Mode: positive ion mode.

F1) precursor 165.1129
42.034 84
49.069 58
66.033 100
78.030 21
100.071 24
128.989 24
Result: By mass alone: 66.033 C4H4N+, 42.034 C2H4N+. Retention time: 348 s.

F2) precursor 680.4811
383.141 3
495.263 30 C30H40O4P+ (C12H27N lost)
551.328 51 C34H48O4P+ (C8H19N lost)
552.319 5
607.389 100 C38H56O4P+ (C4H11N lost)
607.613 2
607.674 2
663.454 46 C42H64O4P+ (NH3 lost)
663.936 2
664.454 4
Result: Likely Tris(2,4-di-tert-butylphenyl)phosphate, CC(C)(C)c1ccc(OP(=O)(Oc2ccc(C(C)(C)C)cc2C(C)(C)C)Oc2ccc(C(C)(C)C)cc2C(C)(C)C)c(C(C)(C)C)c1 (C42H63O4P, [M+NH4]+). Class: Organic phosphoric acids and derivatives. Retention time: 355 s.
Candidates for C42H63O4P [M+NH4]+, with the chance of each: 0.71 Tris(2,4-di-tert-butylphenyl)phosphate, CC(C)(C)c1ccc(OP(=O)(Oc2ccc(C(C)(C)C)cc2C(C)(C)C)Oc2ccc(C(C)(C)C)cc2C(C)(C)C)c(C(C)(C)C)c1; 0.04 tris(3,5-ditert-butylphenyl) phosphate, CC(C)(C)c1cc(OP(=O)(Oc2cc(C(C)(C)C)cc(C(C)(C)C)c2)Oc2cc(C(C)(C)C)cc(C(C)(C)C)c2)cc(C(C)(C)C)c1; 0.25 other

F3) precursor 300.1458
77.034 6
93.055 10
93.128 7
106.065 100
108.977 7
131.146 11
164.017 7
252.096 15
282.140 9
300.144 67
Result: By mass alone: 106.065 C7H8N+, 93.055 C3H9O3+. Retention time: 366 s.

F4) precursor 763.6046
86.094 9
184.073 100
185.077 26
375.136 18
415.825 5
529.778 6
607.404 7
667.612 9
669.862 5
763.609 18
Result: A weak lead: PC 34:0, C42H84NO8P, [M+H]+. What was isolated is the M+1 isotope of that ion. Retention time: 375 s.

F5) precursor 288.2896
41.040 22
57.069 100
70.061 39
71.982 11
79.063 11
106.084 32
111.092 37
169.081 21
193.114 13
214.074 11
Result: Ion formula C17H38NO2+; adduct and structure open. Much of the strong signal is not assigned to this ion. Retention time: 383 s.

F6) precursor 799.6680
136.049 8
146.984 21 C4H4O4P+
184.073 100 C5H15NO4P+
184.146 7
184.199 8
184.231 6
185.085 6
298.867 6
468.380 5 C24H55NO5P+
740.531 6
Result: Likely formula C46H91N2O6P ([M+H]+, ion C46H92N2O6P+). Retention time: 384 s.

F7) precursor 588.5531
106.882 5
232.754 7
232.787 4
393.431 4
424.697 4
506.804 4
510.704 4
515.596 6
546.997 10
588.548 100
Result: Reads as inorganic or metal-containing ion. Retention time: 392 s.

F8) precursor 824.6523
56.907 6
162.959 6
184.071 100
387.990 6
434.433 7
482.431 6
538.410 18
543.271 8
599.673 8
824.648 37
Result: Best ion formula, uncertain: C48H91NO7P+. Retention time: 398 s.

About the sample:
Organism or sample type: Rattus norvegicus
This injection: method: lipidomics CSH MS/MS positive; material: plasma; treatment: resistant starch (high-amylose starch); group: pooled sample per diet group
Dataset: Metabolomics Workbench ST000343 - GNPS - Modification of metabolites by gut microbiota in response to diet
